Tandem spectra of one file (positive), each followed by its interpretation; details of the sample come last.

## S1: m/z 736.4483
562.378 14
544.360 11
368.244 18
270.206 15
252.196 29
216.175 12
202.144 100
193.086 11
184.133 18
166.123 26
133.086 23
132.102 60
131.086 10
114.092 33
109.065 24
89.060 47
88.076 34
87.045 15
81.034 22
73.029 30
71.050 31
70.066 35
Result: By mass alone: 166.123 C10H16NO+, 133.086 C6H13O3+, 132.102 C6H14NO2+, 131.086 C10H11+, 114.092 C6H12NO+, 109.065 C7H9O+, 89.060 C4H9O2+, 88.076 C4H10NO+, 87.045 C4H7O2+, 81.034 C5H5O+. Formula candidates: C36H66NO14+ (score 0.46, explains 73%). Retention time: 10.7 min.

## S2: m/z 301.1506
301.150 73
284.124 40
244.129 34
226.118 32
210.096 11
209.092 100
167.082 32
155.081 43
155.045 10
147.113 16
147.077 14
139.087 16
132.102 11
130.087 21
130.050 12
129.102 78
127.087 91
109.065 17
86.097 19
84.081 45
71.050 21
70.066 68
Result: Precursor loses C2H5NO2 to 226.118. Formula candidates: C12H21N4O5+ (score 0.97, explains 56%). If right, neutral C12H20N4O5, [M+H]+. Under C12H21N4O5+: fragment formulas: 244.129 C10H18N3O4+, 226.118 C10H16N3O3+, 209.092 C10H13N2O3+, 167.082 C8H11N2O2+, 155.081 C7H11N2O2+, 155.045 C6H7N2O3+, 147.113 C6H15N2O2+, 147.077 C5H11N2O3+, 139.087 C7H11N2O+, 132.102 C6H14NO2+, 130.087 C6H12NO2+, 130.050 C5H8NO3+, 129.102 C6H13N2O+, 127.087 C6H11N2O+, 109.065 C7H9O+, 86.097 C5H12N+, 84.081 C5H10N+, 71.050 C4H7O+, 70.066 C4H8N+. Retention time: 10.5 min.

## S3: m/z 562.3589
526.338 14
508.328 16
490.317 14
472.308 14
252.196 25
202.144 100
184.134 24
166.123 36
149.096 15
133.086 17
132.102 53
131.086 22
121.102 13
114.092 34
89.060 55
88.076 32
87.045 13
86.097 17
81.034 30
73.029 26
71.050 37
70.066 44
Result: Ion formula probably C28H52NO10+. Estimated probability 0.65. Retention time: 10.6 min.
Assigned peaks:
508.328 = C28H46NO7+ (loss of 3 H2O)
490.317 = C28H44NO6+ (loss of H8O4)
472.308 = C28H42NO5+ (loss of H10O5)
202.144 = C10H20NO3+
184.134 = C10H18NO2+
166.123 = C10H16NO+
149.096 = C10H13O+
133.086 = C6H13O3+
132.102 = C6H14NO2+
131.086 = C10H11+
121.102 = C9H13+
114.092 = C6H12NO+
89.060 = C4H9O2+
88.076 = C4H10NO+
87.045 = C4H7O2+
86.097 = C5H12N+
81.034 = C5H5O+
73.029 = C3H5O2+
71.050 = C4H7O+
70.066 = C4H8N+

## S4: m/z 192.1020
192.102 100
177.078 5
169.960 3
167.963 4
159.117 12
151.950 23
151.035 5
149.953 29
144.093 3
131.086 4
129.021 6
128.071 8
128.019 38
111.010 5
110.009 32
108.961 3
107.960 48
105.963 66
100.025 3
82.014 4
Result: By mass alone: 131.086 C10H11+. Retention time: 10.4 min.

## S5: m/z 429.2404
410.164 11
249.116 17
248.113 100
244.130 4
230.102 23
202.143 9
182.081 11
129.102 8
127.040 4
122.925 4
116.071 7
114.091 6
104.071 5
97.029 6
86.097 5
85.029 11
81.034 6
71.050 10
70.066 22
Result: By mass alone: 129.102 C6H13N2O+, 116.071 C5H10NO2+, 114.091 C6H12NO+, 97.029 C5H5O2+, 85.029 C4H5O2+, 81.034 C5H5O+. Retention time: 10.5 min.

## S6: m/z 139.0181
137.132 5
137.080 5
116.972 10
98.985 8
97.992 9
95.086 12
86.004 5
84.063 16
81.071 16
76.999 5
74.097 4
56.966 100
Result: Not annotated. Retention time: 10.4 min.

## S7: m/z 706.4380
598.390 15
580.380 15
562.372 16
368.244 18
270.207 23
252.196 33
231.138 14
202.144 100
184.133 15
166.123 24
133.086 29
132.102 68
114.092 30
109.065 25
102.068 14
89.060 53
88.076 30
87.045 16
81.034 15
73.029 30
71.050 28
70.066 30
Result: By mass alone: 166.123 C10H16NO+, 133.086 C6H13O3+, 132.102 C6H14NO2+, 114.092 C6H12NO+, 109.065 C7H9O+, 89.060 C4H9O2+, 88.076 C4H10NO+, 87.045 C4H7O2+, 81.034 C5H5O+. Retention time: 10.8 min.

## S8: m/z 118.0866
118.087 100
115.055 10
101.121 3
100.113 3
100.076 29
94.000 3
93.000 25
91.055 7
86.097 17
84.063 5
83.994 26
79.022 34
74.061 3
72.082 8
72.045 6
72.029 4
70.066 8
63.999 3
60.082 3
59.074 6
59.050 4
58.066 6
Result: Ion formula probably C5H12NO2+. Retention time: 10.7 min.

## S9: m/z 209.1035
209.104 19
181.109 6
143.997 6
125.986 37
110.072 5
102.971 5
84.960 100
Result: Ion formula probably C9H13N4O2+. The call may need more than this one scan. Some main peaks are unassigned, so the spectrum may be mixed. Retention time: 10.6 min.

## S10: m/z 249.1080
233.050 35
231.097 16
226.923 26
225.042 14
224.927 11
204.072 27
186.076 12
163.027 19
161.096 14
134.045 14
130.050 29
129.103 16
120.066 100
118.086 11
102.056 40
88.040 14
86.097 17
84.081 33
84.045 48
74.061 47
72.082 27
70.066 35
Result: [M+H]+ of C9H16N2O6; a weak lead is gamma-glutamylthreonine, CC(O)C(NC(=O)CCC(N)C(=O)O)C(=O)O or something close to it. Likely class: Carboxylic acids and derivatives. Estimated probability 0.51. Retention time: 10.5 min.
Chance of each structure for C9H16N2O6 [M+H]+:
gamma-glutamylthreonine, CC(O)C(NC(=O)CCC(N)C(=O)O)C(=O)O (0.41)
none of these (0.59)
Assigned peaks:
186.076 = C8H12NO4+ (loss of CH5NO2)
163.027 = C8H5NO3+•
134.045 = C4H8NO4+
130.050 = C5H8NO3+
129.103 = C6H13N2O+
120.066 = C4H10NO3+
118.086 = C5H12NO2+
102.056 = C4H8NO2+
88.040 = C3H6NO2+
86.097 = C5H12N+
84.081 = C5H10N+
84.045 = C4H6NO+
74.061 = C3H8NO+
72.082 = C4H10N+
70.066 = C4H8N+

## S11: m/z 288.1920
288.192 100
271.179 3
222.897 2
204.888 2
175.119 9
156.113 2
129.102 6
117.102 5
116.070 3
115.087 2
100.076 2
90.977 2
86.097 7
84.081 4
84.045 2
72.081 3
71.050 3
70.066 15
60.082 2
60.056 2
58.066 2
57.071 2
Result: Ion formula probably C13H26N3O4+. The call may need more than this one scan. Estimated probability 0.52. Retention time: 10.8 min.
Assigned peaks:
288.192 = C13H26N3O4+ (precursor)
129.102 = C6H13N2O+
117.102 = C5H13N2O+
116.070 = C5H10NO2+
115.087 = C5H11N2O+
100.076 = C5H10NO+
86.097 = C5H12N+
84.081 = C5H10N+
84.045 = C4H6NO+
72.081 = C4H10N+
71.050 = C4H7O+
70.066 = C4H8N+
60.082 = C3H10N+
58.066 = C3H8N+
57.071 = C4H9+

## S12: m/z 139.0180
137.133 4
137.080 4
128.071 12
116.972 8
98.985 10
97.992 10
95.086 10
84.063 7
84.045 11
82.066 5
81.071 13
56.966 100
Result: No annotation. Retention time: 10.8 min.

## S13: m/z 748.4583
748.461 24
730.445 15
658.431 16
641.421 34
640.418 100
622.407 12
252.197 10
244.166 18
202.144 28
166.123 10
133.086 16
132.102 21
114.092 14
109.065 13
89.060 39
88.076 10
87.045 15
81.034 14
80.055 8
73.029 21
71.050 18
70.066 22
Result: By mass alone: 166.123 C10H16NO+, 133.086 C6H13O3+, 114.092 C6H12NO+, 109.065 C7H9O+, 89.060 C4H9O2+, 88.076 C4H10NO+, 87.045 C4H7O2+, 81.034 C5H5O+. Retention time: 10.6 min.

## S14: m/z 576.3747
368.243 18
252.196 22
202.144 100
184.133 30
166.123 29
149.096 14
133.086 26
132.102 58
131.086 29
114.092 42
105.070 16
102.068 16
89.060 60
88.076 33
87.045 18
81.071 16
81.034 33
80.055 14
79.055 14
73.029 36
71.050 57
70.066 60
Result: By mass alone: 166.123 C10H16NO+, 149.096 C10H13O+, 133.086 C6H13O3+, 132.102 C6H14NO2+, 131.086 C10H11+, 114.092 C6H12NO+, 105.070 C8H9+, 89.060 C4H9O2+, 88.076 C4H10NO+, 87.045 C4H7O2+, 81.071 C6H9+, 81.034 C5H5O+, 79.055 C6H7+. Retention time: 10.5 min.

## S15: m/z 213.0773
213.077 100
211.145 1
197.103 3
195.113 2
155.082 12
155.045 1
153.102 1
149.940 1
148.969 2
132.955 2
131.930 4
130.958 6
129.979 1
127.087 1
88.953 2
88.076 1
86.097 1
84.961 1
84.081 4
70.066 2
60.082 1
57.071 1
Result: By mass alone: 127.087 C6H11N2O+, 86.097 C5H12N+. Retention time: 10.7 min.

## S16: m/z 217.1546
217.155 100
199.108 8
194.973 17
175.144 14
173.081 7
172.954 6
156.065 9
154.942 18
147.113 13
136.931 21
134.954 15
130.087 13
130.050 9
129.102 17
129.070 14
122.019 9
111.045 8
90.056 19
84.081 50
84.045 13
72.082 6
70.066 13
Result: Ion C10H21N2O3+, likely [M+H]+ of C10H20N2O3; structure open. Estimated probability 0.76. Retention time: 10.5 min.
Assigned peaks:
217.155 = C10H21N2O3+ (precursor)
175.144 = C8H19N2O2+ (loss of C2H2O)
147.113 = C6H15N2O2+ (loss of C4H6O)
130.087 = C6H12NO2+ (loss of C4H9NO)
130.050 = C5H8NO3+ (loss of C5H13N)
129.102 = C6H13N2O+ (loss of C4H8O2)
111.045 = C6H7O2+
90.056 = C3H8NO2+
84.081 = C5H10N+
84.045 = C4H6NO+
72.082 = C4H10N+
70.066 = C4H8N+

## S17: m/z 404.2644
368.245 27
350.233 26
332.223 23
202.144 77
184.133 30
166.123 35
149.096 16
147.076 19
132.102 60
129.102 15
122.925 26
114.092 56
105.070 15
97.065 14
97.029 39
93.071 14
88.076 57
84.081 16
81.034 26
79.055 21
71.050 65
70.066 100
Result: Ion C20H38NO7+, likely [M+H]+ of C20H37NO7; structure open. Estimated probability 0.85. Retention time: 10.5 min.
Assigned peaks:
368.245 = C20H34NO5+ (loss of 2 H2O)
350.233 = C20H32NO4+ (loss of 3 H2O)
332.223 = C20H30NO3+ (loss of H8O4)
202.144 = C10H20NO3+
184.133 = C10H18NO2+
166.123 = C10H16NO+
149.096 = C10H13O+
132.102 = C6H14NO2+
114.092 = C6H12NO+
105.070 = C8H9+
97.065 = C6H9O+
97.029 = C5H5O2+
93.071 = C7H9+
88.076 = C4H10NO+
84.081 = C5H10N+
81.034 = C5H5O+
79.055 = C6H7+
71.050 = C4H7O+
70.066 = C4H8N+

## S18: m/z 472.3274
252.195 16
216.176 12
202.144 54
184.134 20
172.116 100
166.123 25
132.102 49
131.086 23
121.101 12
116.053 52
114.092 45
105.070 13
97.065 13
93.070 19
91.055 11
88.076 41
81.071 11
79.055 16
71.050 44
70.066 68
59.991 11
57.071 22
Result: By mass alone: 132.102 C6H14NO2+, 131.086 C10H11+, 121.101 C9H13+, 114.092 C6H12NO+, 105.070 C8H9+, 97.065 C6H9O+, 93.070 C7H9+, 91.055 C7H7+, 88.076 C4H10NO+, 81.071 C6H9+, 79.055 C6H7+. Retention time: 10.8 min.

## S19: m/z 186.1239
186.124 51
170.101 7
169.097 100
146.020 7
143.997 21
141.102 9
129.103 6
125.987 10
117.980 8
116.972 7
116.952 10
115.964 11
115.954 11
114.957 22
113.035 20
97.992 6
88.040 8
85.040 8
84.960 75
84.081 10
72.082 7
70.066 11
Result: Ion formula probably C8H16N3O2+. This scan alone may not settle the call. Retention time: 10.8 min.

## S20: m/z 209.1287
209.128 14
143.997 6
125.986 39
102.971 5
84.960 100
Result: Ion formula probably C11H17N2O2+. Another ion of the same compound would help confirm this. Some main peaks are unassigned, so the spectrum may be mixed. Retention time: 10.8 min.

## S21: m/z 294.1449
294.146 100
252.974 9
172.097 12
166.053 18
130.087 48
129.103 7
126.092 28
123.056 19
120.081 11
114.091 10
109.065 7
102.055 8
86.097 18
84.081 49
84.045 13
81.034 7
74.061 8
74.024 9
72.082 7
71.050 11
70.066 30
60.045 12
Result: Ion formula probably C14H20N3O4+. Estimated probability 0.58. Retention time: 10.8 min.
Assigned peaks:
294.146 = C14H20N3O4+ (precursor)
172.097 = C8H14NO3+
166.053 = C11H6N2+•
130.087 = C6H12NO2+
129.103 = C6H13N2O+
126.092 = C7H12NO+
123.056 = C6H7N2O+
120.081 = C8H10N+
114.091 = C6H12NO+
109.065 = C7H9O+
102.055 = C4H8NO2+
86.097 = C5H12N+
84.081 = C5H10N+
84.045 = C4H6NO+
81.034 = C5H5O+
74.061 = C3H8NO+
74.024 = C2H4NO2+
72.082 = C4H10N+
71.050 = C4H7O+
70.066 = C4H8N+
60.045 = C2H6NO+

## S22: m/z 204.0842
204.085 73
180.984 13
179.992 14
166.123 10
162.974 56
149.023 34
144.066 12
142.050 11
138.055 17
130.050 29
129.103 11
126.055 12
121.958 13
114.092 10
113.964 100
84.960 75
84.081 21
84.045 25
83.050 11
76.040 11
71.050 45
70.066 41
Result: Ion formula C6H15NNaO5+; adduct and structure open. Another ion of the same compound would help confirm this. Retention time: 10.8 min.

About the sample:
Sample origin: Streptomyces nojiriensis
MS platform: Q Exactive HF
Preparation in this study: Culture extract analysed by LC-MS/MS on a Q Exactive HF; HPLC with UV detection at 310 and 420 nm; molecular networking on GNPS.
Sample: strain: JCM 3382; genotype: wild type; material: culture extract; genome: CP071139
Title: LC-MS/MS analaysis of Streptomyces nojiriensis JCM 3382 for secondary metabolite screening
Keywords: Streptomyces nojiriensis JCM 3382, antibiotics, nojirimycin, biosynthetic gene cluster, secondary metabolism, comparative genomics
